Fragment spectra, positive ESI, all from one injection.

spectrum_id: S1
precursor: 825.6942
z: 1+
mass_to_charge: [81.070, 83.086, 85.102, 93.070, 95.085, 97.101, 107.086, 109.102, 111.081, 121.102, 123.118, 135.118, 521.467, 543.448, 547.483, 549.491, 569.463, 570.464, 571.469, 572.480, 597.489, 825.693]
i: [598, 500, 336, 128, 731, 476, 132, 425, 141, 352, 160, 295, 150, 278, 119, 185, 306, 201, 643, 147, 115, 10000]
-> Best ion formula, uncertain: C51H94NaO6+. Class: Glycerolipids. Estimated probability 0.63. RT 579 s.
Fragment ions: 81.070: C6H9+ | 83.086: C6H11+ | 85.102: C6H13+ | 93.070: C7H9+ | 95.085: C7H11+ | 97.101: C7H13+ | 107.086: C8H11+ | 109.102: C8H13+ | 111.081: C7H11O+ | 121.102: C9H13+ | 123.118: C9H15+ | 135.118: C10H15+ | 521.467: C35H62NaO+ | 547.483: C37H64NaO+ | 549.491: C35H65O4+ | 597.489: C37H66NaO4+ | 825.693: C51H94NaO6+ precursor

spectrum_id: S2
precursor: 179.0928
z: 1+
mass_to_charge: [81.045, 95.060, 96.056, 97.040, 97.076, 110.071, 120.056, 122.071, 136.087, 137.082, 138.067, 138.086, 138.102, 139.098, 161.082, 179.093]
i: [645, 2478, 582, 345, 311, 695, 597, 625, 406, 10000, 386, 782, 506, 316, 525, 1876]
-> Likely formula C8H10N4O ([M+H]+, ion C8H11N4O+). Estimated probability 0.84. RT 574 s.
Fragment ions: 81.045: C4H5N2+ | 95.060: C5H7N2+ | 96.056: C4H6N3+ | 110.071: C5H8N3+ | 120.056: C6H6N3+ | 122.071: C6H8N3+ | 136.087: C7H10N3+ | 137.082: C6H9N4+ | 161.082: C8H9N4+ | 179.093: C8H11N4O+ precursor

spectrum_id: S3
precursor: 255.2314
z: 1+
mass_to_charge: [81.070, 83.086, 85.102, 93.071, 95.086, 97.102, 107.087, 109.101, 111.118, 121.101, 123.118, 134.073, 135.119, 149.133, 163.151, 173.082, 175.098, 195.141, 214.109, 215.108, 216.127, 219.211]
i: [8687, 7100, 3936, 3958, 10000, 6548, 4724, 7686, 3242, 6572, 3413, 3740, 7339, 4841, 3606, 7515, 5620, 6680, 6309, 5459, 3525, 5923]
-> Ion formula C16H31O2+; adduct and structure open. RT 575 s.

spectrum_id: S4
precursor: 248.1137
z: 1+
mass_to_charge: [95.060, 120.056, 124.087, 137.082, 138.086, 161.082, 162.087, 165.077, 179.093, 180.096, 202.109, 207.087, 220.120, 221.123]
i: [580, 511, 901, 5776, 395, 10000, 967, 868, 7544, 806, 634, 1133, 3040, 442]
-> Best ion formula, uncertain: C11H14N5O2+. Estimated probability 0.61. RT 583 s.
Fragment ions: 95.060: C5H7N2+ | 120.056: C6H6N3+ | 124.087: C6H10N3+ | 137.082: C6H9N4+ | 161.082: C8H9N4+ | 165.077: C7H9N4O+ | 179.093: C8H11N4O+ | 202.109: C10H12N5+ | 207.087: C9H11N4O2+ | 220.120: C10H14N5O+

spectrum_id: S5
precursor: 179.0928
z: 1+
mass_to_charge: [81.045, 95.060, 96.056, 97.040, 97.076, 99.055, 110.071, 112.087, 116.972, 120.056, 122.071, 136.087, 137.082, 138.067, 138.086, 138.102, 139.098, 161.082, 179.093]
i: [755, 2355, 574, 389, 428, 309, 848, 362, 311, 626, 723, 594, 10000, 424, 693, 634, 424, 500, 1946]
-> Likely formula C8H10N4O ([M+H]+, ion C8H11N4O+). Estimated probability 0.84. RT 580 s.
Fragment ions: 81.045: C4H5N2+ | 95.060: C5H7N2+ | 96.056: C4H6N3+ | 97.076: C5H9N2+ | 110.071: C5H8N3+ | 120.056: C6H6N3+ | 122.071: C6H8N3+ | 136.087: C7H10N3+ | 137.082: C6H9N4+ | 138.067: C6H8N3O+ | 161.082: C8H9N4+ | 179.093: C8H11N4O+ precursor

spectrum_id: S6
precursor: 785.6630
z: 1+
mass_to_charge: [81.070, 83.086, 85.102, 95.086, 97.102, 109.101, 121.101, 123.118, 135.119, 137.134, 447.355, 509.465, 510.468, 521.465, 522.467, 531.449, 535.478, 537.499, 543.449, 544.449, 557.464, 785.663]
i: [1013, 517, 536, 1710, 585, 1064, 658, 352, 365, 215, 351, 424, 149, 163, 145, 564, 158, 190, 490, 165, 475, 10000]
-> Likely formula C48H90O6 ([M+Na]+, ion C48H90NaO6+). Class: Glycerolipids. Estimated probability 0.88. RT 578 s.
Fragment ions: 81.070: C6H9+ | 83.086: C6H11+ | 85.102: C6H13+ | 95.086: C7H11+ | 97.102: C7H13+ | 109.101: C8H13+ | 121.101: C9H13+ | 123.118: C9H15+ | 137.134: C10H17+ | 537.499: C36H66NaO+ | 785.663: C48H90NaO6+ precursor

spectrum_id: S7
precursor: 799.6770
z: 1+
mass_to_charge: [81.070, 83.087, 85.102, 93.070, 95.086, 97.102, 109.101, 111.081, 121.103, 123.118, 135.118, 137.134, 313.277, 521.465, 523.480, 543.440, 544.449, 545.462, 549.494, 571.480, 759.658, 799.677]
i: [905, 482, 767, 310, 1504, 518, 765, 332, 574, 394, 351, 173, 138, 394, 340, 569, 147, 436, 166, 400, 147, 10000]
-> Small ions: 137.134 C10H17+, 135.118 C10H15+, 111.081 C7H11O+, 109.101 C8H13+, 97.102 C7H13+, 95.086 C7H11+, 93.070 C7H9+, 85.102 C6H13+, 83.087 C6H11+, 81.070 C6H9+. No formula scored well. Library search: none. RT 582 s.

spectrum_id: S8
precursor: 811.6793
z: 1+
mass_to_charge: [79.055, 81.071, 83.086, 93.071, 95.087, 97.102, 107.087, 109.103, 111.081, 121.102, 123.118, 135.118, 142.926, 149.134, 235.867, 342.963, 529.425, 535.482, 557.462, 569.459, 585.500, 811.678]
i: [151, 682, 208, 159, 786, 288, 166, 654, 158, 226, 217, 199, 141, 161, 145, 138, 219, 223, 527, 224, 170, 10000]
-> Best ion formula, uncertain: C50H92NaO6+. RT 578 s.
Fragment ions: 79.055: C6H7+ | 81.071: C6H9+ | 83.086: C6H11+ | 93.071: C7H9+ | 95.087: C7H11+ | 97.102: C7H13+ | 107.087: C8H11+ | 111.081: C7H11O+ | 121.102: C9H13+ | 135.118: C10H15+ | 535.482: C36H64NaO+ | 811.678: C50H92NaO6+ precursor

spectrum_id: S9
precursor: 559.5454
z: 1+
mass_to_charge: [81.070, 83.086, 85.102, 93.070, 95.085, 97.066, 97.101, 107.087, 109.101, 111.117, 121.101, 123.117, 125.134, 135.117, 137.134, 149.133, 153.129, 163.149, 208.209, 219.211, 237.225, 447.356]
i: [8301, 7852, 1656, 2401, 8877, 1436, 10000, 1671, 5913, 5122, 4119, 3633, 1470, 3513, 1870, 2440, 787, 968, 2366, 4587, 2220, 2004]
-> Tentative formulas, best first: C38H71O2+, score 0.75. Under C38H71O2+: fragment formulas: 219.211 C16H27+, 163.149 C12H19+, 149.133 C11H17+, 135.117 C10H15+, 125.134 C9H17+, 123.117 C9H15+, 121.101 C9H13+, 111.117 C8H15+, 109.101 C8H13+, 107.087 C8H11+, 97.101 C7H13+, 97.066 C6H9O+, 95.085 C7H11+, 93.070 C7H9+, 85.102 C6H13+, 83.086 C6H11+, 81.070 C6H9+. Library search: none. RT 579 s.

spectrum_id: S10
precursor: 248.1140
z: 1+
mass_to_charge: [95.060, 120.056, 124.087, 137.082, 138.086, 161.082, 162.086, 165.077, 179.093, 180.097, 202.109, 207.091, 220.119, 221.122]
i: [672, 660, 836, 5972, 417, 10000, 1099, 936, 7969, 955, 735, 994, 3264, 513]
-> Best ion formula, uncertain: C11H14N5O2+. Estimated probability 0.61. RT 577 s.
Fragment ions: 95.060: C5H7N2+ | 120.056: C6H6N3+ | 124.087: C6H10N3+ | 137.082: C6H9N4+ | 161.082: C8H9N4+ | 165.077: C7H9N4O+ | 179.093: C8H11N4O+ | 202.109: C10H12N5+ | 220.119: C10H14N5O+

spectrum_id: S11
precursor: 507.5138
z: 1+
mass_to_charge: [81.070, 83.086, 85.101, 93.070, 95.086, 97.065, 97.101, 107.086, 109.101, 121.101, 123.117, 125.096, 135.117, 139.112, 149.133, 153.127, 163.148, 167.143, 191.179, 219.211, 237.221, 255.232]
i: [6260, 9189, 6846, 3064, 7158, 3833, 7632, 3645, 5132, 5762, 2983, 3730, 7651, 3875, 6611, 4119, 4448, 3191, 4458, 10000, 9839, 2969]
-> Likely formula C34H66O2 ([M+H]+, ion C34H67O2+). Estimated probability 0.74. RT 580 s.
Fragment ions: 81.070: C6H9+ | 83.086: C6H11+ | 85.101: C6H13+ | 93.070: C7H9+ | 95.086: C7H11+ | 97.065: C6H9O+ | 97.101: C7H13+ | 107.086: C8H11+ | 109.101: C8H13+ | 121.101: C9H13+ | 123.117: C9H15+ | 125.096: C8H13O+ | 135.117: C10H15+ | 139.112: C9H15O+ | 149.133: C11H17+ | 153.127: C10H17O+ | 163.148: C12H19+ | 167.143: C11H19O+ | 191.179: C14H23+ | 219.211: C16H27+ | 237.221: C16H29O+ | 255.232: C16H31O2+
Possible structures for C34H66O2 [M+H]+ (probability): CCCCCCCCC=CCCCCCC(=O)OCCCCCCCCCCCCCCCCCC (in silico) 13% | something else 87%

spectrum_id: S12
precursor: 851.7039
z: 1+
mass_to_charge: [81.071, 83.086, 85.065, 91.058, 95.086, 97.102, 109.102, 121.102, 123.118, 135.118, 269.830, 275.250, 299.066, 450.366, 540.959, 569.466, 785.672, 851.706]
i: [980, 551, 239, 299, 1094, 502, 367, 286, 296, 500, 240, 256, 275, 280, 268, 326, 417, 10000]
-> Small ions: 135.118 C10H15+, 123.118 C9H15+, 121.102 C9H13+, 109.102 C8H13+, 97.102 C7H13+, 95.086 C7H11+, 83.086 C6H11+, 81.071 C6H9+. No formula scored well. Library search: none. RT 574 s.

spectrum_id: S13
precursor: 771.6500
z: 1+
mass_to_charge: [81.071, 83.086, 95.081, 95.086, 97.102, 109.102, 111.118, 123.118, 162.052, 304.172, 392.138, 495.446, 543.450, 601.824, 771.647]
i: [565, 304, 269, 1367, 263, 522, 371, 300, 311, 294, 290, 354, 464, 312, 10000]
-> Best ion formula, uncertain: C47H88NaO6+. A better scan would help confirm this. Estimated probability 0.61. RT 579 s.
Fragment ions: 81.071: C6H9+ | 83.086: C6H11+ | 95.086: C7H11+ | 97.102: C7H13+ | 109.102: C8H13+ | 111.118: C8H15+ | 123.118: C9H15+ | 771.647: C47H88NaO6+ precursor

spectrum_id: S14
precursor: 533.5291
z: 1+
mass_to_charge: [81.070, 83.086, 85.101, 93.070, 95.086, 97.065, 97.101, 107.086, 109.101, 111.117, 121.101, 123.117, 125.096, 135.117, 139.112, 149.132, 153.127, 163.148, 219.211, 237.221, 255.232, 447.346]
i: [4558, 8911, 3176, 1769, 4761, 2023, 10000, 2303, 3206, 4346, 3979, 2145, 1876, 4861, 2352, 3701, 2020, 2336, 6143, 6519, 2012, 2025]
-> Likely formula C36H68O2 ([M+H]+, ion C36H69O2+). Class: Fatty Acyls. Estimated probability 0.75. RT 577 s.
Fragment ions: 81.070: C6H9+ | 83.086: C6H11+ | 85.101: C6H13+ | 93.070: C7H9+ | 95.086: C7H11+ | 97.065: C6H9O+ | 97.101: C7H13+ | 107.086: C8H11+ | 109.101: C8H13+ | 111.117: C8H15+ | 121.101: C9H13+ | 123.117: C9H15+ | 125.096: C8H13O+ | 135.117: C10H15+ | 139.112: C9H15O+ | 149.132: C11H17+ | 153.127: C10H17O+ | 163.148: C12H19+ | 219.211: C16H27+ | 237.221: C16H29O+ | 255.232: C16H31O2+
Possible structures for C36H68O2 [M+H]+ (probability): [(Z)-icos-8-enyl] (Z)-hexadec-6-enoate, CCCCCCCCCC=CCCCCC(=O)OCCCCCCCC=CCCCCCCCCCCC 44% | something else 56%

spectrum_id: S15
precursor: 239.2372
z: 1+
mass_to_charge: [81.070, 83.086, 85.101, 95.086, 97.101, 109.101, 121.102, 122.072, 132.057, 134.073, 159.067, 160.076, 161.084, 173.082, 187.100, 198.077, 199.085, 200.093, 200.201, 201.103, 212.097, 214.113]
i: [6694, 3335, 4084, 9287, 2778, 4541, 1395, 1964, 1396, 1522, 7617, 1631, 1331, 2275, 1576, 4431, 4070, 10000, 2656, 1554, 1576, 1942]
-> Ion formula C16H31O+; adduct and structure open. Much of the strong signal is not assigned to this ion. RT 583 s.

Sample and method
MS platform: Q Exactive
Preparation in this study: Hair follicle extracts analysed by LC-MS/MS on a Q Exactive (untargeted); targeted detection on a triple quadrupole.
Run type: standard
Dataset: hair follicles propimycin detection
Tags: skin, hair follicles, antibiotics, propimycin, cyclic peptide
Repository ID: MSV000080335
